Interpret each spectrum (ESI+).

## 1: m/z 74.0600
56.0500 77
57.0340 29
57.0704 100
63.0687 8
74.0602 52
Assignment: Ion C3H8NO+, likely [M+H]+ of C3H7NO; structure open. The spectrum may be mixed. Retention 914 s. Collision energy 53.
Peak formulas, by exact mass: 56.0500 C3H6N+ (loss of H2O); 57.0340 C3H5O+ (loss of NH3); 74.0602 C3H8NO+ (precursor)
Possible structures for C3H7NO [M+H]+ (probability): Aminoacetone, CC(=O)CN, p=51%; not listed, p=49%

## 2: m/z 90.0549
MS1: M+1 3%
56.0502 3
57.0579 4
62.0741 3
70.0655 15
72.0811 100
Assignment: Tentative composition C3H8NO2+. Much of the strong signal is not assigned to this ion. Retention 917 s. Collision energy 53.

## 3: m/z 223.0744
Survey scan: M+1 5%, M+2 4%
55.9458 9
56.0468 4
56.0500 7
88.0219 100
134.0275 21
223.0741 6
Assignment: Likely Cystathionine, NC(CCSCC(N)C(=O)O)C(=O)O (C7H14N2O4S, [M+H]+). Retention 917 s. Collision energy 53.
Peak formulas, by exact mass: 56.0500 C3H6N+; 88.0219 C3H6NS+; 134.0275 C4H8NO2S+ (loss of C3H7NO2); 223.0741 C7H15N2O4S+ (precursor)
Possible structures for C7H14N2O4S [M+H]+ (probability): Cystathionine, NC(CCSCC(N)C(=O)O)C(=O)O, p=88%; not listed, p=12%

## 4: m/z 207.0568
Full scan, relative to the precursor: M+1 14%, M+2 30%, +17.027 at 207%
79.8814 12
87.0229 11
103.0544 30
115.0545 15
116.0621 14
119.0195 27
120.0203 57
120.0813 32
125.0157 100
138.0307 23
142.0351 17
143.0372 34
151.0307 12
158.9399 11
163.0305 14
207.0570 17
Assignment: No confident formula. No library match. Retention 907 s. Collision energy 53.

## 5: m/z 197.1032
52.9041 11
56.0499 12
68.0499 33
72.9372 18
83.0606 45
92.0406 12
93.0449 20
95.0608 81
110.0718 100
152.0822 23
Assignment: Ion C8H13N4O2+, likely [M+H]+ of C8H12N4O2; structure open. The spectrum may be mixed. Retention 904 s. Collision energy 53.
Peak formulas, by exact mass: 56.0499 C3H6N+; 68.0499 C4H6N+; 83.0606 C4H7N2+; 93.0449 C5H5N2+; 95.0608 C5H7N2+; 110.0718 C5H8N3+ (loss of C3H5NO2); 152.0822 C7H10N3O+ (loss of CH3NO)
Possible structures for C8H12N4O2 [M+H]+ (probability): 2-acetamido-3-(1H-imidazol-5-yl)propanamide, CC(=O)NC(Cc1cnc[nH]1)C(N)=O, p=43%; N-acetyl-2-amino-3-(1H-imidazol-5-yl)propanamide, CC(=O)NC(=O)C(N)Cc1cnc[nH]1, p=32%; not listed, p=25%

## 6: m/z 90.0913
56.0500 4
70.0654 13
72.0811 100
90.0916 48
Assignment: [M+H]+ of C4H11NO; best candidate, uncertain: Dimethylethanolamine, CN(C)CCO. The spectrum may be mixed. Retention 910 s. Collision energy 53.
Peak formulas, by exact mass: 56.0500 C3H6N+ (loss of CH6O); 72.0811 C4H10N+ (loss of H2O); 90.0916 C4H12NO+ (precursor)
Possible structures for C4H11NO [M+H]+ (probability): Dimethylethanolamine, CN(C)CCO, p=58%; not listed, p=42%

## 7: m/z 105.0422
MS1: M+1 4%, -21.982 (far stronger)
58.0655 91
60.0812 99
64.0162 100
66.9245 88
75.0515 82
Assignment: Tentative composition C4H6N2Na+. Retention 913 s. Collision energy 53.

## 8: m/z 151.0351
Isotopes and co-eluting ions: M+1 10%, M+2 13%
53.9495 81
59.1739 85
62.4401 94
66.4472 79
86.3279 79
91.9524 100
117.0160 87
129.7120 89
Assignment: Reads as magnesium adduct ion (MgC5H7N2O2+). A better scan would help confirm this. Retention 907 s. Collision energy 53.

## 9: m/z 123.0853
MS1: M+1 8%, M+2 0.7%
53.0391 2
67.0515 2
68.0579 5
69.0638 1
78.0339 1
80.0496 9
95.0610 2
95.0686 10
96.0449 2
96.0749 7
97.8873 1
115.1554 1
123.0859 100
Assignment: Losses from the precursor: HCN to 96.0749. No confident formula. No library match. Retention 913 s. Collision energy 53.

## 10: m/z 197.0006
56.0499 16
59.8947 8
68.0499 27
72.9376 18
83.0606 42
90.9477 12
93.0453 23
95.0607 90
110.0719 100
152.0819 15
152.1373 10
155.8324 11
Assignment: Reads as inorganic or metal-containing ion. A better scan would help confirm this. The spectrum may be mixed. Retention 904 s. Collision energy 53.

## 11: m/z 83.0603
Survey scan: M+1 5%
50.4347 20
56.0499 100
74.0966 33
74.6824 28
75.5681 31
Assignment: The ion is C4H7N2+. May be an in-source fragment. Much of the strong signal is not assigned to this ion. Retention 907 s. Collision energy 53.

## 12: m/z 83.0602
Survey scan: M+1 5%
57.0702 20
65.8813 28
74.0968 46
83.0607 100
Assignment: Tentative composition C4H7N2+. Retention 917 s. Collision energy 53.

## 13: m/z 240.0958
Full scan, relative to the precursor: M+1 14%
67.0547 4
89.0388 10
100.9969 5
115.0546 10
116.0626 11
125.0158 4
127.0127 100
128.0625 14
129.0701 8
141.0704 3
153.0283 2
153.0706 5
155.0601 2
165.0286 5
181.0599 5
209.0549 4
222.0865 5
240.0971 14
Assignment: The ion is C13H17ClNO+. What was isolated is the M+2 isotope of that ion. Retention 917 s. Collision energy 53.

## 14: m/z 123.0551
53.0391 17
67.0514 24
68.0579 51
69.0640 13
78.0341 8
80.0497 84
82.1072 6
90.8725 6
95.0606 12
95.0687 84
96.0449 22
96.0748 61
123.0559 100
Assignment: C6H6N2O, seen as [M+H]+; assigned to Nicotinamide, NC(=O)c1cccnc1. The spectrum may be mixed. Retention 914 s. Collision energy 53.

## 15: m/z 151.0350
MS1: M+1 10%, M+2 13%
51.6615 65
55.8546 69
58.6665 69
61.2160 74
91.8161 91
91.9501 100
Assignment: Reads as magnesium adduct ion (MgC5H7N2O2+). A better scan would help confirm this. Retention 907 s. Collision energy 53.

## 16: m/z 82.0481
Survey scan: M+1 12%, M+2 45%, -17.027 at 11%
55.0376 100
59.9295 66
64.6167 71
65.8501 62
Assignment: The ion is C4H5N2+. What was isolated is the M+1 isotope of that ion. Retention 904 s. Collision energy 53.

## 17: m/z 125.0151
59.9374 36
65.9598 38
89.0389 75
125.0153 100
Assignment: Tentative composition C7H6Cl+. A better scan would help confirm this. The spectrum may be mixed. Retention 907 s. Collision energy 53.
Peak formulas, by exact mass: 89.0389 C7H5+ (loss of HCl); 125.0153 C7H6Cl+ (precursor)

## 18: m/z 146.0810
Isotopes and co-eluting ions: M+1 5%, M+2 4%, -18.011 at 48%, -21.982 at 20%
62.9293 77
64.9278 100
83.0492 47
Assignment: The ion is C6H12NO3+. A better scan would help confirm this. Much of the strong signal is not assigned to this ion. Retention 911 s. Collision energy 53.

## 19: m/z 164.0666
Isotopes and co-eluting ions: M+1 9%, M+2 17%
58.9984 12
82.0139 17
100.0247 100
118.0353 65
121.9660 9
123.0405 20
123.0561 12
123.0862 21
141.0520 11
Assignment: Reads as magnesium adduct ion (MgC6H10N3O+). Retention 907 s. Collision energy 53.

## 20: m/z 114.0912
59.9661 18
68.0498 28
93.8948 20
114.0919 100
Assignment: Ion C6H12NO+, likely [M+H]+ of C6H11NO; structure open. The spectrum may be mixed. Retention 908 s. Collision energy 53.

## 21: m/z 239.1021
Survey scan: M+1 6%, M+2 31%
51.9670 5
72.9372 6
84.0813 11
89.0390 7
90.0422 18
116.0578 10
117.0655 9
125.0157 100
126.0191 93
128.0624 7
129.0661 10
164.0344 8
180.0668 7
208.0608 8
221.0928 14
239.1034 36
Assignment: The ion is C13H17ClNO+. What was isolated is the M+1 isotope of that ion. Retention 914 s. Collision energy 53.

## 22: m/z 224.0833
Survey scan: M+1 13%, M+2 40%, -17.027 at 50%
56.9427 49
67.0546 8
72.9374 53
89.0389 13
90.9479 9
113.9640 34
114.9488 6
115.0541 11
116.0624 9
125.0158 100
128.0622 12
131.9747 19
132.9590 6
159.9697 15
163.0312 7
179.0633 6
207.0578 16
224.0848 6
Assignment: The ion is C12H15ClNO+. Much of the strong signal is not assigned to this ion. Retention 911 s. Collision energy 53.

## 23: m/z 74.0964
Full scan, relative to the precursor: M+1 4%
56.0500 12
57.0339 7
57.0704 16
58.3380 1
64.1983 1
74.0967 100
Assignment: The ion is C4H12N+. Retention 920 s. Collision energy 53.

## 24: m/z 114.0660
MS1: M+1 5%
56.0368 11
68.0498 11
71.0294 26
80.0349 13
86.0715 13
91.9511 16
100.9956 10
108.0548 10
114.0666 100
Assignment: The ion is C4H8N3O+. A better scan would help confirm this. Retention 914 s. Collision energy 53.

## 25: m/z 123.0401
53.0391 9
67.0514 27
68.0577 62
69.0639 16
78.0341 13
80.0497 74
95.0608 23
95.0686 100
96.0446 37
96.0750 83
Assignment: No confident formula. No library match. The spectrum may be mixed. Retention 920 s. Collision energy 53.

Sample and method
Species: Rattus norvegicus
Mass spectrometer: Thermo Q Exactive Orbitrap
Preparation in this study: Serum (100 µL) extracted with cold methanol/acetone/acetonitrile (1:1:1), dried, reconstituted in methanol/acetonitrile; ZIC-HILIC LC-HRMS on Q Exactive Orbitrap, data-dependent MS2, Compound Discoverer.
Sample metadata: treatment: vehicle (saline); health: control (group housed); time: 3 weeks treatment; material: serum; group: Control
Title: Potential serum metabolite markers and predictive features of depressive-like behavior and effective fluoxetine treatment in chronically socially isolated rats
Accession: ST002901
